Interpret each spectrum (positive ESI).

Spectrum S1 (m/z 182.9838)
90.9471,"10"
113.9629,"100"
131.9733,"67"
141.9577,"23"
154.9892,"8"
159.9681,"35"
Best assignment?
Reads as inorganic or metal-containing ion. This scan alone may not settle the call. Confidence 0.78. Retention time: 0.1 min.

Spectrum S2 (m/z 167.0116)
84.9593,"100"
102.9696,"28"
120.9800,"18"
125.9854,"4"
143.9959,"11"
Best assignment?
Reads as inorganic or metal-containing ion. Confidence 0.80. Retention time: 0.6 min.

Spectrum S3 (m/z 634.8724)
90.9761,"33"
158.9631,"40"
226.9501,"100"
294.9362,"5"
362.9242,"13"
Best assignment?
Reads as inorganic or metal-containing ion. Confidence 0.80. Retention time: 0.7 min.

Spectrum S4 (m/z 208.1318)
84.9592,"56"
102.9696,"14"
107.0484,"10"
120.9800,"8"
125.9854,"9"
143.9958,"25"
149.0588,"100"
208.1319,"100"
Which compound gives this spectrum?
Neutral losses: C3H9N to 149.0588. Ion formula C12H18NO2+; adduct and structure open. This scan alone may not settle the call. Confidence 0.98. Retention time: 0.7 min.
Chance of each structure for C12H17NO2 [M]+: Phenylalanine betaine, C[N+](C)(C)C(Cc1ccccc1)C(=O)[O-] (11%); other (89%)

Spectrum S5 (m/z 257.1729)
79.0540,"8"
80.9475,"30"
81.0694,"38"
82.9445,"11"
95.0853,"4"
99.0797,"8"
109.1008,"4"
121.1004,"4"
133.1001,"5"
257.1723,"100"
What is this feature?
Best ion formula, uncertain: C14H25O4+. This spectrum alone may not be enough to confirm it. Confidence 0.72. Retention time: 0.7 min.

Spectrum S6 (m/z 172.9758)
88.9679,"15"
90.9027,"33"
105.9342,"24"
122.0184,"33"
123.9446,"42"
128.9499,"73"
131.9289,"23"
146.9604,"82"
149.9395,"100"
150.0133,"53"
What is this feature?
Reads as inorganic or metal-containing ion. Confidence 0.80. Retention time: 0.8 min.

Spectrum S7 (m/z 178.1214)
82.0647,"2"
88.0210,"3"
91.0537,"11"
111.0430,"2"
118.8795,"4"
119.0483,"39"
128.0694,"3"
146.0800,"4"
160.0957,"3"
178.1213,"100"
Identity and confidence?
Neutral losses: C3H9N to 119.0483. Ion formula C11H16NO+; adduct and structure open. This scan alone may not settle the call. Confidence 0.96. Retention time: 0.8 min.

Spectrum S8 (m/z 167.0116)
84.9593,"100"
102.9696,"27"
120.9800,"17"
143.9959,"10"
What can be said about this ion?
Reads as inorganic or metal-containing ion. Confidence 0.80. Retention time: 0.8 min.

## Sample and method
Source given for the study: environmental samples
Mass spectrometer: Q Exactive
Run details: time: time point B; bloom: 2; setting: BEAST 2018 mesocosm experiment; material: sea spray aerosol
Data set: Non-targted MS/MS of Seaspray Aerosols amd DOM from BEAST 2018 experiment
